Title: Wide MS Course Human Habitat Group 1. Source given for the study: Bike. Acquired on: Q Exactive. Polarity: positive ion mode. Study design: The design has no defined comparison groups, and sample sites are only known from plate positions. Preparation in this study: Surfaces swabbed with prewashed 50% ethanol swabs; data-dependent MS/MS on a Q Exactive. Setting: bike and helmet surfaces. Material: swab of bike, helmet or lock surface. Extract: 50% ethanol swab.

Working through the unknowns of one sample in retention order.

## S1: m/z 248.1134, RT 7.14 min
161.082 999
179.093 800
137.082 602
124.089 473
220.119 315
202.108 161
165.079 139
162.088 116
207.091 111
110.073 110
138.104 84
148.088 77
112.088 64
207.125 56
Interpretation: Best ion formula, uncertain: C11H14N5O2+. Confidence 0.61.
Peaks: 220.119 C10H14N5O+ | 202.108 C10H12N5+ | 179.093 C8H11N4O+ | 165.079 C9H11NO2+• | 161.082 C8H9N4+ | 137.082 C6H9N4+ | 112.088 C5H10N3+

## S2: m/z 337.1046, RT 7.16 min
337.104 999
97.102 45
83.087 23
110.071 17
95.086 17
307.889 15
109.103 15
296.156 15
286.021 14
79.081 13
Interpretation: Best ion formula, uncertain: C18H18NaO5+. A better scan would help confirm this.

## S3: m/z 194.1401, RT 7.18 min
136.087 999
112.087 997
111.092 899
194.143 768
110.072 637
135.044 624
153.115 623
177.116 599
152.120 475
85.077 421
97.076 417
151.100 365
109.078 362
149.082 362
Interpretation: Tentative formulas, best first: C9H16N5+ (score 0.63, explains 50%). Top candidate: [M+H]+ of C9H15N5. Under C9H16N5+: peaks explained: 149.082 C7H9N4+, 136.087 C7H10N3+, 112.087 C5H10N3+, 111.092 C6H11N2+, 110.072 C5H8N3+, 97.076 C5H9N2+, 85.077 C4H9N2+. Losses from the precursor: C2H7N to 149.082.

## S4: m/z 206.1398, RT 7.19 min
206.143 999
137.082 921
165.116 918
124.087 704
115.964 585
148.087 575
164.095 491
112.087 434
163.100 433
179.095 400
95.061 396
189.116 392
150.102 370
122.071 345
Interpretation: Fragments with one fitting formula: 150.102 C8H12N3+, 148.087 C8H10N3+, 137.082 C6H9N4+, 124.087 C6H10N3+, 122.071 C6H8N3+, 95.061 C5H7N2+.

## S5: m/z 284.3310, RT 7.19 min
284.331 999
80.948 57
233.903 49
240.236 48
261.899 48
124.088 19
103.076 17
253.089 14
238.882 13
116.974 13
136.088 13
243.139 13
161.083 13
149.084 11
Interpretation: The ion is C19H42N+. A better scan would help confirm this.

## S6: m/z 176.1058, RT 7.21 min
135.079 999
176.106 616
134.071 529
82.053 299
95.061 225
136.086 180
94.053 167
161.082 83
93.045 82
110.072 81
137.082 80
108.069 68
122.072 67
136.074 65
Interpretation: Fragments with one fitting formula: 161.082 C8H9N4+, 137.082 C6H9N4+, 134.071 C7H8N3+, 122.072 C6H8N3+.

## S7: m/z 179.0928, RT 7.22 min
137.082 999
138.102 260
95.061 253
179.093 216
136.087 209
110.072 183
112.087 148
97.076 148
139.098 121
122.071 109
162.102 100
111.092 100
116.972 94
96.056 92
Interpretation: C8H11N4O+; most likely C8H10N4O as [M+H]+. No structure assigned. Confidence 0.83.
Peaks: 179.093 precursor | 137.082 C6H9N4+ | 136.087 C7H10N3+ | 122.071 C6H8N3+ | 112.087 C5H10N3+ | 111.092 C6H11N2+ | 110.072 C5H8N3+ | 97.076 C5H9N2+ | 96.056 C4H6N3+ | 95.061 C5H7N2+

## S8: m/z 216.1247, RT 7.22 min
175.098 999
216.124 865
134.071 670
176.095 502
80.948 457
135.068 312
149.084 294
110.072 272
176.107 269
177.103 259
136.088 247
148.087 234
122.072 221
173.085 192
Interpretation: Best ion formula, uncertain: C11H14N5+. The call may need more than this one scan.
